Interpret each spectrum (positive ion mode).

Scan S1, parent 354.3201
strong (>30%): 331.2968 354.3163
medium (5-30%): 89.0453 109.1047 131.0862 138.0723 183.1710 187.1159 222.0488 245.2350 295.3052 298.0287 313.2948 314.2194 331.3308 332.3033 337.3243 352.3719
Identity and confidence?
No confident formula. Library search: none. Elutes at 7.6 min.

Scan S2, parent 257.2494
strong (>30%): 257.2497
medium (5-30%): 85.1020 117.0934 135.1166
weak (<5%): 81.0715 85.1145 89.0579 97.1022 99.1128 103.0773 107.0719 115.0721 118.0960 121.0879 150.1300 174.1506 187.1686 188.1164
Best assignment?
Likely formula C16H32O2 ([M+H]+, ion C16H33O2+). Elutes at 7.7 min.

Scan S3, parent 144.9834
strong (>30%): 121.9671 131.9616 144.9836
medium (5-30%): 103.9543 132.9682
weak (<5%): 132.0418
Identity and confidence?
Tentative composition C5H2N2NaS+. A better scan would help confirm this. Elutes at 7.7 min.

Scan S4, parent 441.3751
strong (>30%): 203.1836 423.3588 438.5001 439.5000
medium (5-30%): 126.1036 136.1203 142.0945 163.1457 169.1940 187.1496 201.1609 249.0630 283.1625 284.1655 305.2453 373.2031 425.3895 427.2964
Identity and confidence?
Tentative composition C30H49O2+. Much of the strong signal is not assigned to this ion. Elutes at 7.8 min.

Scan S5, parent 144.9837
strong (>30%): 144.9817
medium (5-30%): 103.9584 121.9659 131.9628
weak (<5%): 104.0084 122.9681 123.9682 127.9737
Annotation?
Likely chromium adduct ion: CrC2H7NO3+. Elutes at 7.9 min.

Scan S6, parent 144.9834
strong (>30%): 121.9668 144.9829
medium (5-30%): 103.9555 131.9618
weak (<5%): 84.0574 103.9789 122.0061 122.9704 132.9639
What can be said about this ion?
Tentative composition C5H2N2NaS+. A better scan would help confirm this. Elutes at 7.9 min.

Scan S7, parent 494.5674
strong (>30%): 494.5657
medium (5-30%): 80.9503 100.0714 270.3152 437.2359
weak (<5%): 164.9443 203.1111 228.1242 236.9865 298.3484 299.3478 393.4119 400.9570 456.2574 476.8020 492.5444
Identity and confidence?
Tentative composition C34H72N+. A better scan would help confirm this. Elutes at 7.9 min.

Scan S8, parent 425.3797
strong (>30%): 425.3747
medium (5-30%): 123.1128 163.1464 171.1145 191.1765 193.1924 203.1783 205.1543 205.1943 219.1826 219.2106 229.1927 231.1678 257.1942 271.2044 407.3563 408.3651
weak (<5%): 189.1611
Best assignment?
Tentative composition C30H49O+. Elutes at 8.1 min.

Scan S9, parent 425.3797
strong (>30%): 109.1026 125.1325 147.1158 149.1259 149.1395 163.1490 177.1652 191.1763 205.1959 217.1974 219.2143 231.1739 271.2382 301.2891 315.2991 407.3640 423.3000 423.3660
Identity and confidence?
Small ions: 163.1490 C12H19+, 149.1395 C5H17N4O+, 125.1325 C9H17+, 109.1026 C8H13+. No confident formula. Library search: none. Elutes at 8.1 min.

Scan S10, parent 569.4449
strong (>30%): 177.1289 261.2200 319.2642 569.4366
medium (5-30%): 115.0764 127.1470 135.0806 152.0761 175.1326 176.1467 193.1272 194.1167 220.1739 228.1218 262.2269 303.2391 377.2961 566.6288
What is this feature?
Small ions: 127.1470 C9H19+. No confident formula. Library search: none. Elutes at 8.1 min.

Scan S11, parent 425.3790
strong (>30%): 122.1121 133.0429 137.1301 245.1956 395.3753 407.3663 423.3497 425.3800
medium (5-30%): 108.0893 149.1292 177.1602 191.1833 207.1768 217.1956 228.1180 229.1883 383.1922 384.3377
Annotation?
The ion is C30H49O+. A better scan would help confirm this. Much of the strong signal is not assigned to this ion. Elutes at 8.2 min.

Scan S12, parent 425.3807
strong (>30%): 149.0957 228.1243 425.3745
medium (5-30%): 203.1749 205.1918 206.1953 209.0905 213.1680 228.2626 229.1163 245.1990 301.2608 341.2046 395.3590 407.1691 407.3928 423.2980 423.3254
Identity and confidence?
Tentative composition C30H49O+. A better scan would help confirm this. Elutes at 8.2 min.

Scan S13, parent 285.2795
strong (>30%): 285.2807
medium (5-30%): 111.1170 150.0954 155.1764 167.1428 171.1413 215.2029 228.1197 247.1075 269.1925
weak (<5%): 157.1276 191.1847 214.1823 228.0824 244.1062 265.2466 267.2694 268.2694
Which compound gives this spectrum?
Tentative composition C18H37O2+. A better scan would help confirm this. Elutes at 8.2 min.

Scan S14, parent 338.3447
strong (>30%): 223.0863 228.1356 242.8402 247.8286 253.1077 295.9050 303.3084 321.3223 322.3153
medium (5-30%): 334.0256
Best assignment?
Tentative composition C22H44NO+. A better scan would help confirm this. Much of the strong signal is not assigned to this ion. Elutes at 8.3 min.

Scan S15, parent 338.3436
strong (>30%): 338.3407 [C22H44NO+ precursor]
medium (5-30%): 95.0832 303.3069 [C22H39+ (H2O + NH3 lost)] 321.3165 [C22H41O+ (NH3 lost)]
weak (<5%): 123.1199 135.1148 [C10H15+] 137.1162 138.1411 153.1271 [C10H17O+] 153.1674 170.1583 184.1618 212.1997 [C13H26NO+] 212.2222 221.2327 251.2457 304.3131 322.3246
Best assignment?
Tentatively the lipid FA 22:1 amide (C22H43NO, [M+H]+). Elutes at 8.3 min.

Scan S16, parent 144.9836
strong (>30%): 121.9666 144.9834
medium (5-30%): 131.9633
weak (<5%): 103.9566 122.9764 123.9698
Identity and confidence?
Tentative composition C5H2N2NaS+. A better scan would help confirm this. Elutes at 8.4 min.

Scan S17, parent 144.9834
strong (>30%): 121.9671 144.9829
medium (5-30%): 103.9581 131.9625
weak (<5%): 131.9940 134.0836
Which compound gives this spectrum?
Likely chromium adduct ion: CrC2H7NO3+. Elutes at 8.5 min.

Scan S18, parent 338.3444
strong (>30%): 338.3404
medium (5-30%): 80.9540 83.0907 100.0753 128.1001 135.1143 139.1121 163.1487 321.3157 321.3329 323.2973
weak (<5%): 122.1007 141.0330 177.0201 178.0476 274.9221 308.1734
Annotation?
Tentative composition C22H44NO+. A better scan would help confirm this. Elutes at 8.9 min.

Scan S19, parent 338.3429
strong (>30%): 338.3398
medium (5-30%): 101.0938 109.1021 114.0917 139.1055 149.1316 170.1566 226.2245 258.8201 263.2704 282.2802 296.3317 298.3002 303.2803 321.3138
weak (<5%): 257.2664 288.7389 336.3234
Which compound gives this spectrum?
Tentative composition C22H44NO+. A better scan would help confirm this. Elutes at 8.9 min.

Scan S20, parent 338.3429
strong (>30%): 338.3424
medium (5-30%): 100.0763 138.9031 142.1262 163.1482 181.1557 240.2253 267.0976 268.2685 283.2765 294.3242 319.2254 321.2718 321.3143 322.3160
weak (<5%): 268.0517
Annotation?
Tentative composition C22H44NO+. A better scan would help confirm this. Elutes at 9.0 min.

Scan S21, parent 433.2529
strong (>30%): 228.1185 [C9H19NNaO4+] 229.1244
medium (5-30%): 95.8980 375.2561
What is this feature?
[2M+Na]+ of C9H19NO4; a weak lead is Dexpanthenol, CC(C)(CO)C(O)C(=O)NCCCO or something close to it. Another ion of the same compound would help confirm this. Elutes at 9.0 min.

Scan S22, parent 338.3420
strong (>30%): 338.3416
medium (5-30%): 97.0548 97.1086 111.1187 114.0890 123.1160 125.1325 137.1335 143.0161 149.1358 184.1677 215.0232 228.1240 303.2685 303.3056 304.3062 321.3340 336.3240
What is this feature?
Tentative composition C22H44NO+. Elutes at 9.0 min.

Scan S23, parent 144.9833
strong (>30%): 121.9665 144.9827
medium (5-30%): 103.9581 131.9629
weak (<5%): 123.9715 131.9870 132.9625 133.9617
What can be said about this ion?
Likely chromium adduct ion: CrC2H7NO3+. Elutes at 9.0 min.

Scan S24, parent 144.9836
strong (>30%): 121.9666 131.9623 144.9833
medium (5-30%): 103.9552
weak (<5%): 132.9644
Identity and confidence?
Tentative composition C5H2N2NaS+. A better scan would help confirm this. Elutes at 9.1 min.

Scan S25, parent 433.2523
strong (>30%): 228.1207
medium (5-30%): 87.0441 [C4H7O2+] 181.9915 228.1542 [C10H23NNaO3+] 229.1238 376.3255 430.4476 431.3248
weak (<5%): 310.2325 [C16H33NNaO3+]
What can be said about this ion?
[2M+Na]+ of C9H19NO4; best candidate, uncertain: Dexpanthenol, CC(C)(CO)C(O)C(=O)NCCCO. Another ion of the same compound would help confirm this. Elutes at 9.1 min.

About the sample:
Source: Homo sapiens
MS platform: maXis
Preparation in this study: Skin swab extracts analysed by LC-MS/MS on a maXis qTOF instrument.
Study design: Skin swab extracts from human subjects, including lesions, were analysed by LC-MS/MS for untargeted metabolomics. Swabs were arranged on two plates, with blanks, pooled QCs, saline and lotion controls.
Material: skin swab extract
Dataset: skin swabs
Repository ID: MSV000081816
